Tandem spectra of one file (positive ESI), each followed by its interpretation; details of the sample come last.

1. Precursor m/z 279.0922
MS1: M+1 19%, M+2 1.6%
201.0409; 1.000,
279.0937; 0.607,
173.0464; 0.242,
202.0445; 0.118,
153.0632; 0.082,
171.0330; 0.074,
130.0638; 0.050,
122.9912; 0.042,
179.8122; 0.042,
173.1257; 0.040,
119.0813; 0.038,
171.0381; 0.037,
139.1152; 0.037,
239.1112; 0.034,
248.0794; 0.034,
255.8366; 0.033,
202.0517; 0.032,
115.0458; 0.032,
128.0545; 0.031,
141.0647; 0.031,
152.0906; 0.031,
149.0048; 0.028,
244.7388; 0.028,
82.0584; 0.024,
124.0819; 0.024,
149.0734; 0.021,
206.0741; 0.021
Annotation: [M+H]+ of C18H15OP, probably Triphenylphosphine oxide, O=P(c1ccccc1)(c1ccccc1)c1ccccc1. Some main peaks are unassigned, so the spectrum may be mixed. Elutes at 865 s. Energy setting: 15.

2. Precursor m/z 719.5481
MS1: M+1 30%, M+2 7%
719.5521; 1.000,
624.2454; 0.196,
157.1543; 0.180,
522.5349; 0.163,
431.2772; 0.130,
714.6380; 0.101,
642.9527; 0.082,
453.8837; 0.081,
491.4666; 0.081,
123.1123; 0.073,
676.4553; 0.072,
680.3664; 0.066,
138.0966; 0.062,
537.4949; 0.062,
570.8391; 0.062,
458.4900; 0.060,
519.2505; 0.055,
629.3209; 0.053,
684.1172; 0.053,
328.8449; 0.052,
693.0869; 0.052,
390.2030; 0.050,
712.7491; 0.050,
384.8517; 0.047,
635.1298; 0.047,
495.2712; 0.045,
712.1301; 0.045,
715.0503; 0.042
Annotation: Not annotated. Elutes at 866 s. Energy setting: 15.

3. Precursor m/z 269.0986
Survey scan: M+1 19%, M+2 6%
269.0984; 1.000 = precursor,
213.0349; 0.755 = C13H9OS+,
241.0665; 0.697 = C15H13OS+,
225.0296; 0.480,
226.0395; 0.468,
212.0262; 0.291,
184.0330; 0.279,
242.0706; 0.275,
184.0276; 0.242,
197.0391; 0.231 = C13H9S+,
253.0662; 0.229 = C16H13OS+,
239.0489; 0.228 = C15H11OS+,
178.0726; 0.201,
194.0645; 0.178,
240.0594; 0.177,
197.0440; 0.154,
185.0341; 0.147,
133.1000; 0.128 = C10H13+,
193.0650; 0.118 = C14H9O+,
209.0380; 0.113,
196.0343; 0.109,
244.0722; 0.102,
136.9988; 0.094,
186.0258; 0.094,
241.0750; 0.090,
163.0938; 0.085,
165.0635; 0.085,
238.0426; 0.083
Annotation: Tentatively 2,4-Diethyl-thioxanthen-9-one, CCc1cc(CC)c2sc3ccccc3c(=O)c2c1 (C17H16OS, [M+H]+). A better scan would help confirm this. Elutes at 866 s. Energy setting: 15.
Candidates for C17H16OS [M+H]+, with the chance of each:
- 2,4-Diethyl-thioxanthen-9-one, CCc1cc(CC)c2sc3ccccc3c(=O)c2c1: 0.59
- 1,4-diethylthioxanthen-9-one, CCc1ccc(CC)c2c(=O)c3ccccc3sc12: 0.03
- not listed: 0.38

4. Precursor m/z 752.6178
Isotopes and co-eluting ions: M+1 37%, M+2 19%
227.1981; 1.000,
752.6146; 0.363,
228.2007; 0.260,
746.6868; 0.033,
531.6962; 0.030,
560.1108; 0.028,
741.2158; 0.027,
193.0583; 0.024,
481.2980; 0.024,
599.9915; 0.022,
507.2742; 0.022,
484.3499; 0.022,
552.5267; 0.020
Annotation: Tentative formulas, best first: C41H87NO8P+ 0.39. Elutes at 865 s. Energy setting: 15.

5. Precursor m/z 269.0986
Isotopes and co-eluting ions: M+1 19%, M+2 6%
241.0671; 1.000 = C15H13OS+,
269.1003; 0.834 = precursor,
184.0302; 0.481,
225.0354; 0.431 = C14H9OS+,
213.0345; 0.414 = C13H9OS+,
197.0385; 0.385,
239.0508; 0.217 = C15H11OS+,
213.0287; 0.217,
214.0328; 0.178,
238.0446; 0.127,
212.0305; 0.124,
198.0394; 0.123,
185.0302; 0.120,
165.0633; 0.112,
140.9408; 0.108,
211.0526; 0.105,
253.0615; 0.105,
91.0333; 0.099,
86.8912; 0.091,
212.0250; 0.089,
219.7901; 0.085,
122.0644; 0.082,
122.9462; 0.079,
256.7782; 0.079,
95.9032; 0.075,
57.0795; 0.073,
179.1680; 0.073,
227.0317; 0.072
Annotation: Tentatively 2,4-Diethyl-thioxanthen-9-one, CCc1cc(CC)c2sc3ccccc3c(=O)c2c1 (C17H16OS, [M+H]+). Likely class: Benzothiophenes. Elutes at 865 s. Energy setting: 15.
Candidates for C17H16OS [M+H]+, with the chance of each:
- 2,4-Diethyl-thioxanthen-9-one, CCc1cc(CC)c2sc3ccccc3c(=O)c2c1: 0.61
- 1,3-diethylthioxanthen-9-one, CCc1cc(CC)c2c(=O)c3ccccc3sc2c1: 0.04
- not listed: 0.35

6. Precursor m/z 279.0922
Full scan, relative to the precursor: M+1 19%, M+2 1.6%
201.0438; 1.000 = C12H10OP+,
279.0931; 0.560 = precursor,
202.0472; 0.187,
173.0481; 0.111,
184.0309; 0.078,
174.0630; 0.077,
136.0815; 0.070,
152.0578; 0.059,
183.0353; 0.052,
265.0178; 0.050,
154.0713; 0.046,
219.0577; 0.046,
122.9936; 0.045,
171.0311; 0.043,
145.0607; 0.038,
190.9983; 0.037,
225.1272; 0.031,
199.9958; 0.031,
167.0852; 0.030,
213.0060; 0.029,
194.9706; 0.028,
203.9998; 0.028,
129.0612; 0.026,
213.0358; 0.023,
159.0669; 0.021,
204.0487; 0.020
Annotation: Ion C18H16OP+, likely [M+H]+ of C18H15OP; structure open. Likely class: Benzene and substituted derivatives. A better scan would help confirm this. Elutes at 866 s. Energy setting: 15.
Candidates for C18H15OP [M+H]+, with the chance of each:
- Triphenylphosphine oxide, O=P(c1ccccc1)(c1ccccc1)c1ccccc1: 0.10
- not listed: 0.90

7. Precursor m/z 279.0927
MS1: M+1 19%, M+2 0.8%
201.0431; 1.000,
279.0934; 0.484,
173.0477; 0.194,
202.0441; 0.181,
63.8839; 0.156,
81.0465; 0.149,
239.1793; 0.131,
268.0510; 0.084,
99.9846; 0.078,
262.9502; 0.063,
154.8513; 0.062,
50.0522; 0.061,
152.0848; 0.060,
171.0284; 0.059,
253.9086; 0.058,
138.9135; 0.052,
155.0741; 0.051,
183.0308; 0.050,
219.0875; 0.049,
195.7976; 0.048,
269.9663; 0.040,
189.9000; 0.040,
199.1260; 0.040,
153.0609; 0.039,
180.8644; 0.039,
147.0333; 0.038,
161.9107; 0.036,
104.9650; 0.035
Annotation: The ion is C18H16OP+. Some main peaks are unassigned, so the spectrum may be mixed. Elutes at 867 s. Energy setting: 15.

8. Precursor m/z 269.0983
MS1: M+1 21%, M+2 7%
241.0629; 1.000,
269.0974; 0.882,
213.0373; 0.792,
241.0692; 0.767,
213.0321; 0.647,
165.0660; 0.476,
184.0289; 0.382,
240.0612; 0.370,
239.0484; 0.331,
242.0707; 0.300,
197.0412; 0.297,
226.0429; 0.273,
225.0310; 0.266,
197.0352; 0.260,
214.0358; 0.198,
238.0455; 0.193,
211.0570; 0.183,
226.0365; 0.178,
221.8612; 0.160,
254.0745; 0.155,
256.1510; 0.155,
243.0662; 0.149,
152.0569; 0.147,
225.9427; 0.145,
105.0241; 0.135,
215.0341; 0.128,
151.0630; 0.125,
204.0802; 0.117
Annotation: Best ion formula, uncertain: C17H17OS+. Some main peaks are unassigned, so the spectrum may be mixed. Elutes at 867 s. Energy setting: 15.

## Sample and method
Mass spectrometer: Waters SYNAPT G2-S
